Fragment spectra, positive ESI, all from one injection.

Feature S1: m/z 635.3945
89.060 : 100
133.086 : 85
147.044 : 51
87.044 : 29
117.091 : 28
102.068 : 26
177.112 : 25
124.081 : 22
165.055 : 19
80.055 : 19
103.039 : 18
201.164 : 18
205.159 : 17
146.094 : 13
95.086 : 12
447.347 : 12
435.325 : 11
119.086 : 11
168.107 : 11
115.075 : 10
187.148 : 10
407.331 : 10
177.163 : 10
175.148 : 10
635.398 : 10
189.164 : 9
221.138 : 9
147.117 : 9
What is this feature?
Ion C39H55O7+, likely [M+H]+ of C39H54O7; structure open. This scan alone may not settle the call. RT = 5.3 min.
Assigned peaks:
87.044 C4H7O2+
95.086 C7H11+
103.039 C4H7O3+
115.075 C6H11O2+
117.091 C6H13O2+
119.086 C9H11+
147.044 C9H7O2+
147.117 C11H15+
165.055 C9H9O3+
175.148 C13H19+
177.163 C13H21+
187.148 C14H19+
189.164 C14H21+
201.164 C15H21+
205.159 C14H21O+
407.331 C29H43O+
435.325 C30H43O2+
447.347 C28H47O4+
635.398 precursor

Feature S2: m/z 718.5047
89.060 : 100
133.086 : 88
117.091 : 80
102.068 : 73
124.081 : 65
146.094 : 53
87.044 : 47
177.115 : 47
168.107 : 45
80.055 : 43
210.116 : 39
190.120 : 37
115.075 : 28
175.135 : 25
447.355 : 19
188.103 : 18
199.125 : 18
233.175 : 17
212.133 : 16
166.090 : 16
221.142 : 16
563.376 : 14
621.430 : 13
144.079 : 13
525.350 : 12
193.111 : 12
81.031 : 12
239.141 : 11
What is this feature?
Small ions: 133.086 C6H13O3+, 117.091 C6H13O2+, 115.075 C6H11O2+, 89.060 C4H9O2+, 87.044 C4H7O2+. Possible markers: 133.086 (polyethylene glycol unit), 89.060 (polyethylene glycol unit). RT = 6.8 min

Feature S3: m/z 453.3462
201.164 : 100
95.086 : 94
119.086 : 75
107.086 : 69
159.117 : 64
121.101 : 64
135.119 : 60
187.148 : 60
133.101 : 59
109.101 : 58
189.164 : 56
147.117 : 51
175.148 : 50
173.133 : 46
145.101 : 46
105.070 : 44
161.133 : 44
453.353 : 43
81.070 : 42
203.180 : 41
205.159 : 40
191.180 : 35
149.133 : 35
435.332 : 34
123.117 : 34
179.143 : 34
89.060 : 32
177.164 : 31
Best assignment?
Small ions: 173.133 C13H17+, 161.133 C12H17+, 159.117 C12H15+, 149.133 C11H17+, 147.117 C11H15+, 145.101 C11H13+, 133.101 C10H13+, 123.117 C9H15+, 121.101 C9H13+, 119.086 C9H11+, 109.101 C8H13+, 107.086 C8H11+, 105.070 C8H9+, 95.086 C7H11+, 89.060 C4H9O2+, 81.070 C6H9+. Possible markers: 89.060 (polyethylene glycol unit). RT = 5.0 min

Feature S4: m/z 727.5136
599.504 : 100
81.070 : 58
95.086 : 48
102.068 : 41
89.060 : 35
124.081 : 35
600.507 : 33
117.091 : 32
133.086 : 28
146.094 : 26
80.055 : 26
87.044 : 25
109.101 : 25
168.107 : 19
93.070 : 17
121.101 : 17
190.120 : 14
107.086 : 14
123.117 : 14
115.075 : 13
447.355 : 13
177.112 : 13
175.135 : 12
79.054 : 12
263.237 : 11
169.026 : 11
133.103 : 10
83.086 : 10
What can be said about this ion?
Small ions: 133.086 C6H13O3+, 123.117 C9H15+, 121.101 C9H13+, 117.091 C6H13O2+, 115.075 C6H11O2+, 109.101 C8H13+, 107.086 C8H11+, 95.086 C7H11+, 93.070 C7H9+, 89.060 C4H9O2+, 87.044 C4H7O2+, 83.086 C6H11+, 81.070 C6H9+, 79.054 C6H7+. Possible markers: 133.086 (polyethylene glycol unit), 89.060 (polyethylene glycol unit). RT = 6.3 min

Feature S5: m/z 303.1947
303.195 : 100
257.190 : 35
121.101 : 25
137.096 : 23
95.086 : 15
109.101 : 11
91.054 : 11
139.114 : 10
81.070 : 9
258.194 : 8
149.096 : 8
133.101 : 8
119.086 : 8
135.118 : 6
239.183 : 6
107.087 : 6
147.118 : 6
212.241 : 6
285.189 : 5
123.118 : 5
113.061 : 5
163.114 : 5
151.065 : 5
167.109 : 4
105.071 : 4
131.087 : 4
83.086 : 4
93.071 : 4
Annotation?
Ion C19H27O3+, likely [M+H]+ of C19H26O3; structure open. Class: Prenol lipids. RT = 4.8 min.
Chance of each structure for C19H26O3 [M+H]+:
0.13 CC1(C(=O)O)CCCC2(C)C3=CCC4CC3(CCC12)CC4=O
0.10 CC12CCCC3(COC1=O)C1CCC4CC1(CCC23)CC4=O
0.05 CC12CCCC3(OC1=O)C2CCC12CC(=O)C(CCC13C)C2
0.72 other
Assigned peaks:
81.070 C6H9+
83.086 C6H11+
91.054 C7H7+
93.071 C7H9+
95.086 C7H11+
109.101 C8H13+
119.086 C9H11+
121.101 C9H13+
133.101 C10H13+
137.096 C9H13O+
149.096 C10H13O+
257.190 C18H25O+ loss of CH2O2
303.195 precursor

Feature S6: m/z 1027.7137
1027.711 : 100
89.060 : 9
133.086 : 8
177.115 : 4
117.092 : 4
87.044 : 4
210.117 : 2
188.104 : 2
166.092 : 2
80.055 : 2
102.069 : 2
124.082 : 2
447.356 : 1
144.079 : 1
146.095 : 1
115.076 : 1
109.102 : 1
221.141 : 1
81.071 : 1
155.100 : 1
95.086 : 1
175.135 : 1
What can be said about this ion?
Tentatively CC(O)COC(C)COC(C)COC(C)COC(C)COC(C)COC(C)COC(C)COC(C)COC(C)COC(C)COC(C)COC(C)COC(C)COC(C)COC(C)COC(C)CO (C51H104O18, [M+Na]+). Another ion of the same compound would help confirm this. RT = 5.5 min.
Assigned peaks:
81.071 C6H9+
87.044 C4H7O2+
89.060 C4H9O2+
95.086 C7H11+
109.102 C8H13+
115.076 C6H11O2+
133.086 C6H13O3+
1027.711 precursor

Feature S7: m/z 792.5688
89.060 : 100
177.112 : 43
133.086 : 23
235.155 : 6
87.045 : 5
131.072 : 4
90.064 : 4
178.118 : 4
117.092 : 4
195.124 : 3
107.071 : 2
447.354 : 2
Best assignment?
Small ions: 133.086 C6H13O3+, 89.060 C4H9O2+. Possible markers: 133.086 (polyethylene glycol unit), 89.060 (polyethylene glycol unit). RT = 4.5 min

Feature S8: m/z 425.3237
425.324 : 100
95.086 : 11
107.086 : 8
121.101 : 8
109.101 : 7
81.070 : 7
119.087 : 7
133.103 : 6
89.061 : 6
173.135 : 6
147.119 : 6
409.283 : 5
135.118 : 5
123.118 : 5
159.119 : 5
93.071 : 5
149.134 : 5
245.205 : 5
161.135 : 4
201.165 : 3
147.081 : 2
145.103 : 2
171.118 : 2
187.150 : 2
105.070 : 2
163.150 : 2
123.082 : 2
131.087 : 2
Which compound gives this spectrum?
Best ion formula, uncertain: C23H46NaO5+. This scan alone may not settle the call. RT = 4.9 min

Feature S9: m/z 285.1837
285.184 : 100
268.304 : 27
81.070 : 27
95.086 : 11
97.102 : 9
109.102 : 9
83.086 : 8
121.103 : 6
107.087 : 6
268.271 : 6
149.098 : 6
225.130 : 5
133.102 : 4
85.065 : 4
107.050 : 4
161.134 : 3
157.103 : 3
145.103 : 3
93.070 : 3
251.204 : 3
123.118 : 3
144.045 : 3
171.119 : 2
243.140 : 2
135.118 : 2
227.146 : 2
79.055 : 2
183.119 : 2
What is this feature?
Best ion formula, uncertain: C19H25O2+. This scan alone may not settle the call. RT = 4.8 min

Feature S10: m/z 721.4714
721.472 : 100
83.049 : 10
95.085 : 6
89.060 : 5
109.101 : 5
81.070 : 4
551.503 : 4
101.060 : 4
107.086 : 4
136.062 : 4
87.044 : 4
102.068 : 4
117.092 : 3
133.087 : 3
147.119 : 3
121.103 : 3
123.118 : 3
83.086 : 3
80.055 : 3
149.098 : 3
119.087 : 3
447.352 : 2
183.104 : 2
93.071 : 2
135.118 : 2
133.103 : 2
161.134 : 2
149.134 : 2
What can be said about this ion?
Small ions: 109.101 C8H13+, 107.086 C8H11+, 101.060 C5H9O2+, 95.085 C7H11+, 89.060 C4H9O2+, 87.044 C4H7O2+, 83.049 C5H7O+, 81.070 C6H9+. Possible markers: 89.060 (polyethylene glycol unit). RT = 5.2 min

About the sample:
Organism: Zea mays with Bacillus subtilis
Mass spectrometer: Q-Exactive
Preparation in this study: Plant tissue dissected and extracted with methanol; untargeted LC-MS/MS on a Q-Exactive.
Material: corn plant tissue
Treatment: Bacillus subtilis inoculation
Extract: methanol
Title: Corn-Bacillus Interaction V
Accession: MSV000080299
